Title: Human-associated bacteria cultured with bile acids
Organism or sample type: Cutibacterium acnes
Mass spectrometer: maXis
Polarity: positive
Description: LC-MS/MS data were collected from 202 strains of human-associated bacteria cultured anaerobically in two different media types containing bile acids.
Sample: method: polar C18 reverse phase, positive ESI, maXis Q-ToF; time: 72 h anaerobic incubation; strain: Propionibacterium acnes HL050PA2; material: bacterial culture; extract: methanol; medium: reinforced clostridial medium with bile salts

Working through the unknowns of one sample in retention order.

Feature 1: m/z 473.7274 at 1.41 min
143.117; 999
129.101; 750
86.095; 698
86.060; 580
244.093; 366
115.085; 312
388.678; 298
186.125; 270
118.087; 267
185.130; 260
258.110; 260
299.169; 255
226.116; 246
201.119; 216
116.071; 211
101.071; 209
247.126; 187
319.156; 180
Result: Small ions: 118.087 C5H12NO2+, 116.071 C5H10NO2+, 101.071 C4H9N2O+, 86.060 C4H8NO+.

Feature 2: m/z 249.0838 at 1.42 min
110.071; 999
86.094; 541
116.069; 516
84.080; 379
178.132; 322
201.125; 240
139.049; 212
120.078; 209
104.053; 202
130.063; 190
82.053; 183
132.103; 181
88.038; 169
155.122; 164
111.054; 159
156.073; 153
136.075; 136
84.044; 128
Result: Tentative composition C10H14N2NaO4+. This scan alone may not settle the call.

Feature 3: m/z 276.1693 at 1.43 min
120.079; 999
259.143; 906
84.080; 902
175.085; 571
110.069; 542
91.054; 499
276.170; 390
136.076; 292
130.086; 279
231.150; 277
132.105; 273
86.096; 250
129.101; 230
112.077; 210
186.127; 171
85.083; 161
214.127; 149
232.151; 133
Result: Tentative composition C15H22N3O2+. This scan alone may not settle the call.

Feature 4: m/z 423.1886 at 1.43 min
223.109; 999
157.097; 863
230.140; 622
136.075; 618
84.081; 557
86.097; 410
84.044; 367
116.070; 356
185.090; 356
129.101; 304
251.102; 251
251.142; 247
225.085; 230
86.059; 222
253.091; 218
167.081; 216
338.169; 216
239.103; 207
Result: Small ions: 116.070 C5H10NO2+, 86.097 C5H12N+, 86.059 C4H8NO+, 84.081 C5H10N+, 84.044 C4H6NO+.

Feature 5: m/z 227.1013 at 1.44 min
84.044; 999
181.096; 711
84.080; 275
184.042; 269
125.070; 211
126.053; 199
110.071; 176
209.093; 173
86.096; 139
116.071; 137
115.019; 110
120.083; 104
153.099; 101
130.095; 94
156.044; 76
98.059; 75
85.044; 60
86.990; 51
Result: Tentative composition C10H15N2O4+. This scan alone may not settle the call. (p = 0.85).
Annotated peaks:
84.044 = C4H6NO+
84.080 = C5H10N+
86.096 = C5H12N+
116.071 = C5H10NO2+
156.044 = C10H6NO+ (loss of H9NO3)
181.096 = C9H13N2O2+ (loss of CH2O2)
209.093 = C10H13N2O3+ (loss of H2O)

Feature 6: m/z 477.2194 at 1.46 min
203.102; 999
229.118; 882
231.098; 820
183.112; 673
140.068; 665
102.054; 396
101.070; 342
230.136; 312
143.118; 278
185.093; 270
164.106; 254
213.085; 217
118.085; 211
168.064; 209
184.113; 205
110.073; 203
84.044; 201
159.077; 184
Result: Likely magnesium adduct ion: MgC15H39N3O10S+. (p = 0.54)

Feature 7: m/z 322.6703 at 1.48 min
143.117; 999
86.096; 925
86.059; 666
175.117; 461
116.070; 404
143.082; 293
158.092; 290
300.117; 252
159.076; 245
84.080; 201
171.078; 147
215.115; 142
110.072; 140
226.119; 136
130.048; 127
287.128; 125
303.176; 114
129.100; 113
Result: Small ions: 116.070 C5H10NO2+, 86.096 C5H12N+, 86.059 C4H8NO+, 84.080 C5H10N+.

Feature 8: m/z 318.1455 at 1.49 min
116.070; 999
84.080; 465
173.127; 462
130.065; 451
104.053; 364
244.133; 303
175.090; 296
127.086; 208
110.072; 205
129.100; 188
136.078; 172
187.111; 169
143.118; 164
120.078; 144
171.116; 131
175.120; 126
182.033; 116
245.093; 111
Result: Small ions: 130.065 C9H8N+, 116.070 C5H10NO2+, 84.080 C5H10N+.

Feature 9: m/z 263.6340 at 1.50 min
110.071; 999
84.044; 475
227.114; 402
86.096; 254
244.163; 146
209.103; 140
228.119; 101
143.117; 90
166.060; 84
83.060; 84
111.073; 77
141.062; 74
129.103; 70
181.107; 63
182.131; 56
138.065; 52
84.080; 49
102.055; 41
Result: Unknown.

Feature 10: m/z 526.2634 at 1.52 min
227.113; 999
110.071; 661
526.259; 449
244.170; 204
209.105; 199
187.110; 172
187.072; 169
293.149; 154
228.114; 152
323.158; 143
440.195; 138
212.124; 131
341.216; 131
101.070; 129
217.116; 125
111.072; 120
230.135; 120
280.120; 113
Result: Ion C22H36N7O8+, likely [M+H]+ of C22H35N7O8; structure open. This scan alone may not settle the call. (p = 0.81).
Chance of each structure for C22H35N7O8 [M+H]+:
CCC(C)C(NC(=O)CNC(=O)C(N)CCC(=O)O)C(=O)NC(Cc1cnc[nH]1)C(=O)NC(C)C(=O)O (in silico) 10%
CC(C)CC(NC(=O)CNC(=O)C(N)CCC(=O)O)C(=O)NC(Cc1cnc[nH]1)C(=O)NC(C)C(=O)O 6%
other 84%
Annotated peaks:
101.070 = C4H9N2O+
110.071 = C5H8N3+
187.110 = C11H13N3+•
209.105 = C11H15NO3+•
228.114 = C13H14N3O+
230.135 = C7H16N7O2+
244.170 = C16H22NO+
280.120 = C15H14N5O+
293.149 = C15H21N2O4+
526.259 = precursor

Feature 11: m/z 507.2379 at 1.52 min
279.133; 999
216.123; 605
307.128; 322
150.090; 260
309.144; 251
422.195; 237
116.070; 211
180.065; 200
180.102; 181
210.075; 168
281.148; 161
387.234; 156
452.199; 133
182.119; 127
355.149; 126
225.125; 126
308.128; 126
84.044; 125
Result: Tentative composition C21H36N3O11+. The selected precursor is its M+1 isotope peak. (p = 0.65)

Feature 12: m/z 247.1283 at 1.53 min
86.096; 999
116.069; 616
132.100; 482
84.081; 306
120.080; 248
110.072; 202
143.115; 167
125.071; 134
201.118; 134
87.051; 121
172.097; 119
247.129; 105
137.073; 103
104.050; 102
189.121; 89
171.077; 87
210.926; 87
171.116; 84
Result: Tentative composition C10H19N2O5+. Class: Carboxylic acids and derivatives. (p = 0.85).
Annotated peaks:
84.081 = C5H10N+
86.096 = C5H12N+
104.050 = C7H6N+
120.080 = C8H10N+
125.071 = C6H9N2O+
171.077 = C7H11N2O3+ (loss of C3H8O2)
172.097 = C8H14NO3+ (loss of C2H5NO2)
247.129 = precursor

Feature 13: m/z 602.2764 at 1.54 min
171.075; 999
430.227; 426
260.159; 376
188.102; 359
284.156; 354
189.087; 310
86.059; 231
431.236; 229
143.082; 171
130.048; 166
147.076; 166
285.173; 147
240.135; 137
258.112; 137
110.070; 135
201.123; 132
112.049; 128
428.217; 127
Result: Ion C24H40N7O11+, likely [M+H]+ of C24H39N7O11; structure open. This scan alone may not settle the call. (p = 0.83).
Annotated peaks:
143.082 = C6H11N2O2+
147.076 = C5H11N2O3+
171.075 = C5H9N5O2+•
189.087 = C7H13N2O4+
201.123 = C9H17N2O3+
240.135 = C11H18N3O3+
258.112 = C15H16NO3+
284.156 = C8H22N5O6+
431.236 = C15H35N4O10+

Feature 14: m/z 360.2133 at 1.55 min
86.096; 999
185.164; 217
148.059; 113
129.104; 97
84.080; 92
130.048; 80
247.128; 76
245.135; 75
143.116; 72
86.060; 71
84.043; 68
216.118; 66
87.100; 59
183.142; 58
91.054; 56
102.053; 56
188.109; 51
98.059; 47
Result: Ion C16H30N3O6+, likely [M+H]+ of C16H29N3O6; structure open. This scan alone may not settle the call. (p = 0.73).
Chance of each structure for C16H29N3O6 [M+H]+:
Leu-Val-Glu, CC(C)CC(N)C(=O)NC(C(=O)NC(CCC(=O)O)C(=O)O)C(C)C 18%
Ile-Val-Glu, CCC(C)C(N)C(=O)NC(C(=O)NC(CCC(=O)O)C(=O)O)C(C)C 10%
Val-Ile-Glu, CCC(C)C(NC(=O)C(N)C(C)C)C(=O)NC(CCC(=O)O)C(=O)O 4%
Val-Leu-Glu, CC(C)CC(NC(=O)C(N)C(C)C)C(=O)NC(CCC(=O)O)C(=O)O 4%
other 64%
Annotated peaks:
86.060 = C4H8NO+
86.096 = C5H12N+
91.054 = C7H7+
98.059 = C5H8NO+
185.164 = C10H21N2O+
247.128 = C10H19N2O5+

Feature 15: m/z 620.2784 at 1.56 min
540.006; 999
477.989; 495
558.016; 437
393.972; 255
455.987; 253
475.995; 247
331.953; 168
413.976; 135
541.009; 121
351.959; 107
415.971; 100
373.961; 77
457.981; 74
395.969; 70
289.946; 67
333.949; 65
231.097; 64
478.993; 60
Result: Ion formula C25H42N5O13+; adduct and structure open. This scan alone may not settle the call. Some main peaks are unassigned, so the spectrum may be mixed.

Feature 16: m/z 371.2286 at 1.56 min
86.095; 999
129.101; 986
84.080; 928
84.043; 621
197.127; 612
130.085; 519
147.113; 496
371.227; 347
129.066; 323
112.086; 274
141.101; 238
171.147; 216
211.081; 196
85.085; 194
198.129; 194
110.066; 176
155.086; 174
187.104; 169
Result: Ion formula C17H31N4O5+; adduct and structure open. This scan alone may not settle the call.

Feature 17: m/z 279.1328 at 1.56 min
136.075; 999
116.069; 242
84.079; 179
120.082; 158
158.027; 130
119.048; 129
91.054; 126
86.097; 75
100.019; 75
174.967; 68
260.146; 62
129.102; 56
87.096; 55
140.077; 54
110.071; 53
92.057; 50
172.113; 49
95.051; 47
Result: Ion C14H19N2O4+, likely [M+H]+ of C14H18N2O4; structure open. This scan alone may not settle the call. (p = 0.84).
Annotated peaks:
86.097 = C5H12N+
91.054 = C7H7+
119.048 = C8H7O+
120.082 = C8H10N+
129.102 = C6H13N2O+
136.075 = C8H10NO+
172.113 = C12H14N+

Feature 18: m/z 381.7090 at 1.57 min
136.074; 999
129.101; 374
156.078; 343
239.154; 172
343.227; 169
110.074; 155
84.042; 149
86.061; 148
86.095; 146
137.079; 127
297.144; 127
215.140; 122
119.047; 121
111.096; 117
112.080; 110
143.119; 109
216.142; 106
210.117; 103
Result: Small ions: 86.061 C4H8NO+.

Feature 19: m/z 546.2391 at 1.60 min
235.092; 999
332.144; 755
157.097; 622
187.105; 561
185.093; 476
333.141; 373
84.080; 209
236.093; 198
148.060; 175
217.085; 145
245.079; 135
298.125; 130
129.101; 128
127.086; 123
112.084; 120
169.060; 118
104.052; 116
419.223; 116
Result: Tentative composition C22H36N5O11+. This scan alone may not settle the call. (p = 0.79).
Annotated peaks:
84.080 = C5H10N+
127.086 = C6H11N2O+
129.101 = C6H13N2O+
148.060 = C5H10NO4+
157.097 = C7H13N2O2+
169.060 = C5H7N5O2+•
217.085 = C13H13O3+
235.092 = C8H15N2O6+
245.079 = C12H11N3O3+•
298.125 = C9H20N3O8+
332.144 = C13H22N3O7+

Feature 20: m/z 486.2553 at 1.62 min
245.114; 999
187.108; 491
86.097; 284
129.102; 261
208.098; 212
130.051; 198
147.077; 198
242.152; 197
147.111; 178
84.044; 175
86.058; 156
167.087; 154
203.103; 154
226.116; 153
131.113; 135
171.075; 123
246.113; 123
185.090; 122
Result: Tentative composition C21H36N5O8+. This scan alone may not settle the call. (p = 0.69).
Annotated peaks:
84.044 = C4H6NO+
86.097 = C5H12N+
129.102 = C6H13N2O+
147.077 = C5H11N2O3+
171.075 = C5H9N5O2+•
185.090 = C6H11N5O2+•
187.108 = C8H15N2O3+
203.103 = C8H15N2O4+
208.098 = C11H14NO3+
245.114 = C10H17N2O5+
246.113 = C14H16NO3+

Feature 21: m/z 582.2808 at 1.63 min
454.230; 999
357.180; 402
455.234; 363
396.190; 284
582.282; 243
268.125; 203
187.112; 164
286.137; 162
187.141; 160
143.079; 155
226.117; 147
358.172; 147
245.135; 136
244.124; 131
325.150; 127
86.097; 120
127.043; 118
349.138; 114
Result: Small ions: 86.097 C5H12N+.

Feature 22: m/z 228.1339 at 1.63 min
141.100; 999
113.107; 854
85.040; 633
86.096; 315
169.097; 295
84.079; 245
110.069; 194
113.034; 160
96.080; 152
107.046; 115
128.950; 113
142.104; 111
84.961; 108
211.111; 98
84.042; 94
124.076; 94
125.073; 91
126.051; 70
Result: Ion C10H18N3O3+, likely [M+H]+ of C10H17N3O3; structure open. Class: Carboxylic acids and derivatives. (p = 0.93).
Chance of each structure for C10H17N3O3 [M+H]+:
CC(C)CC1NC(=O)C(CC(N)=O)NC1=O 13%
Cordycedipeptide A, CCC(C)C1NC(=O)C(CC(N)=O)NC1=O 13%
other 74%
Annotated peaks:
85.040 = C3H5N2O+
86.096 = C5H12N+
96.080 = C6H10N+
107.046 = C2H7N2O3+
113.034 = C4H5N2O2+
113.107 = C6H13N2+
124.076 = C7H10NO+
169.097 = C8H13N2O2+ (loss of C2H5NO)

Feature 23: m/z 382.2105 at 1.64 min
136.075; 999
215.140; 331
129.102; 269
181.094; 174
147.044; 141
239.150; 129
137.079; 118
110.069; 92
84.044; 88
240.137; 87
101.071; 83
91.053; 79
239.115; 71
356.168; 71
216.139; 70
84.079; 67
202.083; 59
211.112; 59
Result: Small ions: 101.071 C4H9N2O+, 91.053 C7H7+, 84.044 C4H6NO+.

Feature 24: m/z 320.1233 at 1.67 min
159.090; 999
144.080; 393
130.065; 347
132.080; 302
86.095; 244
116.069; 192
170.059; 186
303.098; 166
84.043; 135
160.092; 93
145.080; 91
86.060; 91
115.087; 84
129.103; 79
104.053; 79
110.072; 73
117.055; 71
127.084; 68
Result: Ion formula C15H18N3O5+; adduct and structure open. This scan alone may not settle the call.

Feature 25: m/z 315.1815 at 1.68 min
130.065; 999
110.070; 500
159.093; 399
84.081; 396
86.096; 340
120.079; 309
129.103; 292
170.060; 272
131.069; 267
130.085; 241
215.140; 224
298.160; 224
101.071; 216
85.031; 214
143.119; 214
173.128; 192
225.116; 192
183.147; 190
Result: Tentative composition C17H23N4O2+.
